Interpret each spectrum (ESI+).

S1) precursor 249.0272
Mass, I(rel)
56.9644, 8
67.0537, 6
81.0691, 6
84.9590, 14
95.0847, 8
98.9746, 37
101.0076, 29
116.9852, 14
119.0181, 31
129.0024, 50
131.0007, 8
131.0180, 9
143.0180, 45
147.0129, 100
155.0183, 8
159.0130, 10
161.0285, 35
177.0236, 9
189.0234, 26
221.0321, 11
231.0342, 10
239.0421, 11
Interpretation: Reads as calcium adduct ion (CaC7H13O7+). This scan alone may not settle the call. (p = 0.93). RT 1.4 min.

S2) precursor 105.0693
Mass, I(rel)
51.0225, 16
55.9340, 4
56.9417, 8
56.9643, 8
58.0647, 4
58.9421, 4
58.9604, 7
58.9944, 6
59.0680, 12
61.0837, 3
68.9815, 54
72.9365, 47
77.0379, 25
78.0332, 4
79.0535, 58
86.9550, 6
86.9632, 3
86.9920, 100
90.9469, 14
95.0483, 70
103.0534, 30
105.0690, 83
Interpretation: Ion formula probably C8H9+. RT 1.4 min.

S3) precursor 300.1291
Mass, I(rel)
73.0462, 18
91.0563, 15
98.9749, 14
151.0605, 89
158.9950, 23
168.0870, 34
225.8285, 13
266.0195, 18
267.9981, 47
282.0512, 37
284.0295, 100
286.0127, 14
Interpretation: Losses from the precursor: C5H8O4 to 168.0870. Small ions: 168.0870 C6H10N5O+, 151.0605 C6H7N4O+. RT 1.4 min.

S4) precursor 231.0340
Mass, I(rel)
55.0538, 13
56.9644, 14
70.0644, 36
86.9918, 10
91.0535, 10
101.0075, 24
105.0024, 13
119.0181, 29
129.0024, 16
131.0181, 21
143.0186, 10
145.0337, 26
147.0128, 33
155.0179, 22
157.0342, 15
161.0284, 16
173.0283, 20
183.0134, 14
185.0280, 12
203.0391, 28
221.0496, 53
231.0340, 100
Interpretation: Losses from the precursor: CO to 203.0391, CH2O2 to 185.0280, C2H2O3 to 157.0342, C3H2O3 to 145.0337. RT 1.4 min.

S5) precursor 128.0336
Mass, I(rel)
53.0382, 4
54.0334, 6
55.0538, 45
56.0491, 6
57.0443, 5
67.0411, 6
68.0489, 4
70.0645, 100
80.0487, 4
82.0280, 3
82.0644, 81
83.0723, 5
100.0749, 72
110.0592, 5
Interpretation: Ion formula probably C5H6NO3+. The call may need more than this one scan. Much of the strong signal is not assigned to this ion. RT 1.4 min.

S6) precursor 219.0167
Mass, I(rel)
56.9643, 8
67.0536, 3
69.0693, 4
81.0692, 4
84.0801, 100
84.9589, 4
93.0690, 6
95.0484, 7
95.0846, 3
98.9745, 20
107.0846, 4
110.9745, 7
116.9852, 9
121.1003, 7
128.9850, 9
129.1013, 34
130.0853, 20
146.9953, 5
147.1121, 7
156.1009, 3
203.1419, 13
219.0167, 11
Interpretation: Unknown. RT 1.4 min.

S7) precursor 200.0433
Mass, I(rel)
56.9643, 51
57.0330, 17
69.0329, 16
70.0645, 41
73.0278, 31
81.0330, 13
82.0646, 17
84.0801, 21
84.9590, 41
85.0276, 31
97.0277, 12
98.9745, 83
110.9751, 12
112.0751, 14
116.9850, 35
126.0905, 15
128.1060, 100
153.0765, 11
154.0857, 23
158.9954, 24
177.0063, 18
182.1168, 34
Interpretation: Small ions: 97.0277 C5H5O2+, 81.0330 C5H5O+, 69.0329 C4H5O+, 57.0330 C3H5O+. RT 1.4 min.

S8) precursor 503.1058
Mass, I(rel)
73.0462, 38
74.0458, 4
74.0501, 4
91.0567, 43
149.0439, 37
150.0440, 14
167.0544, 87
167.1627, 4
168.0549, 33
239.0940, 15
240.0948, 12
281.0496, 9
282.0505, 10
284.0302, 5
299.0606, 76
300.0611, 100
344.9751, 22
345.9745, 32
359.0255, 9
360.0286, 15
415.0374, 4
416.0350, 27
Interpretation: Likely siloxane background ion. (p = 0.95). RT 1.4 min.

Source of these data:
Organism or sample type: Homo sapiens
Instrument: Orbitrap Fusion Lumos
Preparation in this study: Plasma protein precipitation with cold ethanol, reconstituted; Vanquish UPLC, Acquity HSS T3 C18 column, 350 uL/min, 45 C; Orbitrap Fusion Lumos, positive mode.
Extract: cold ethanol protein precipitation
Method: C18 HSS T3, positive mode
Material: plasma (NIST RM 8231 suite)
Group: suite 1 material B
Study: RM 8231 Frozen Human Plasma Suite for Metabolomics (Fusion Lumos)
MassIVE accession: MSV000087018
